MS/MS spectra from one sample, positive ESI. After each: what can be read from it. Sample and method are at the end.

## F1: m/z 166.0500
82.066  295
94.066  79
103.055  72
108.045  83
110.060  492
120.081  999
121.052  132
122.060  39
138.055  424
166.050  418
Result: Precursor loses CO to 138.055. Composition C8H8NO3+; not identified further. Confidence 1.00. Retention time: 633 s.

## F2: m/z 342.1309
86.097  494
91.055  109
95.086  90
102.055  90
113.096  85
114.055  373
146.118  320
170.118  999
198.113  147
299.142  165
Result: Low-mass fragments fit 170.118 C9H16NO2+, 146.118 C7H16NO2+, 114.055 C5H8NO2+, 91.055 C7H7+, 86.097 C5H12N+. Formula candidates: C12H25NO8P+, score 0.39. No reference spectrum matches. Retention time: 637 s.

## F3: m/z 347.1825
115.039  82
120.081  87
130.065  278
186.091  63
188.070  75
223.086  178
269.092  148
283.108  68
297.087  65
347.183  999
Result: Low-mass fragments fit 130.065 C9H8N+, 120.081 C8H10N+, 115.039 C5H7O3+. No formula scored well. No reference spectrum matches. Retention time: 637 s.

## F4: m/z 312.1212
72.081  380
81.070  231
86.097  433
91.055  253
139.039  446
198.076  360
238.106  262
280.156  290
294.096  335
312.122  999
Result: Low-mass fragments fit 139.039 C7H7O3+, 91.055 C7H7+, 86.097 C5H12N+, 81.070 C6H9+. No formula scored well. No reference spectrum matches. Retention time: 632 s.

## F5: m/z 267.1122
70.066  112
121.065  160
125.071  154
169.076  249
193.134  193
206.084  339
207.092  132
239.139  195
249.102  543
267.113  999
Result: Precursor loses H2O to 249.102, C2H4O2 to 207.092. Ion C16H15N2O2+, likely [M+H]+ of C16H14N2O2; structure open. Confidence 0.81. Retention time: 643 s.
Chance of each structure for C16H14N2O2 [M+H]+: CC(=O)CCC(=O)c1nccc2c1[nH]c1ccccc12 (in silico) 12%; none of these 88%

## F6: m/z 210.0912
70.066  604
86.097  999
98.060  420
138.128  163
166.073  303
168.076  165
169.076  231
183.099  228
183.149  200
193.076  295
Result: Ion formula probably C14H12NO+. The call may need more than this one scan. Retention time: 644 s.

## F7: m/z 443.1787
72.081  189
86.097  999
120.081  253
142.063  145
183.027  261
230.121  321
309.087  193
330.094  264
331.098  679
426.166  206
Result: Low-mass fragments fit 120.081 C8H10N+, 86.097 C5H12N+. No formula scored well. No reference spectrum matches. Retention time: 636 s.

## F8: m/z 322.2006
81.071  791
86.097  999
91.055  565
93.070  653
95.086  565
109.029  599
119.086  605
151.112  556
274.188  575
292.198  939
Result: Ion formula probably C18H28NO4+. Confidence 0.78. Retention time: 640 s.

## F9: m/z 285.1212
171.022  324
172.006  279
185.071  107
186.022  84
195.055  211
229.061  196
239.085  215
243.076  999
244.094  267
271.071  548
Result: Ion formula probably C14H18N2NaO3+. This ion alone may not settle the call. Some main peaks are unassigned, so the spectrum may be mixed. Retention time: 635 s.

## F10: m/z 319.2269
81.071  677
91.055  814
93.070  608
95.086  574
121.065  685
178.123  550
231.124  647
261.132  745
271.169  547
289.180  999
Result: Low-mass fragments fit 121.065 C8H9O+, 95.086 C7H11+, 93.070 C7H9+, 91.055 C7H7+, 81.071 C6H9+. No formula scored well. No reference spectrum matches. Retention time: 640 s.

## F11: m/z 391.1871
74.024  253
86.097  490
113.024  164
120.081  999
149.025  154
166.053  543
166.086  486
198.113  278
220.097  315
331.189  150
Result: Low-mass fragments fit 120.081 C8H10N+, 113.024 C5H5O3+, 86.097 C5H12N+. No formula scored well. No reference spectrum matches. Retention time: 632 s.

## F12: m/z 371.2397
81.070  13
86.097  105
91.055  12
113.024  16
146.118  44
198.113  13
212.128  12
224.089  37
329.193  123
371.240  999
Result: Precursor loses C3H6 to 329.193. Low-mass fragments fit 146.118 C7H16NO2+, 113.024 C5H5O3+, 91.055 C7H7+, 86.097 C5H12N+, 81.070 C6H9+. No formula scored well. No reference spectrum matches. Retention time: 633 s.

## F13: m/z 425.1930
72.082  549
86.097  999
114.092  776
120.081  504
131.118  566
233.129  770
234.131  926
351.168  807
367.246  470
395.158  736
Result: Low-mass fragments fit 131.118 C6H15N2O+, 120.081 C8H10N+, 114.092 C6H12NO+, 86.097 C5H12N+. No formula scored well. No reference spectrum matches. Retention time: 646 s.

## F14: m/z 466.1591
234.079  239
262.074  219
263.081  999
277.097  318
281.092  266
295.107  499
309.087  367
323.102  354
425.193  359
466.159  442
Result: Precursor loses C8H13NO5 to 263.081. No formula scored well. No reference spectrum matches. Retention time: 642 s.

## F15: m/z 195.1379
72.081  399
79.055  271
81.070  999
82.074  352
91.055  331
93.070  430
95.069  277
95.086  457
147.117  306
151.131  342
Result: Low-mass fragments fit 147.117 C11H15+, 95.086 C7H11+, 93.070 C7H9+, 91.055 C7H7+, 81.070 C6H9+. No formula scored well. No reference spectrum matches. Retention time: 644 s.

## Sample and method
Acquired on: Q Exactive
Study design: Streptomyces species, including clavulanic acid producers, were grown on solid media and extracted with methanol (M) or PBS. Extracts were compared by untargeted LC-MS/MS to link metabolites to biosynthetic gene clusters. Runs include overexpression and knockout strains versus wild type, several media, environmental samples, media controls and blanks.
Sample metadata: extract: methanol; run type: medium control
Title: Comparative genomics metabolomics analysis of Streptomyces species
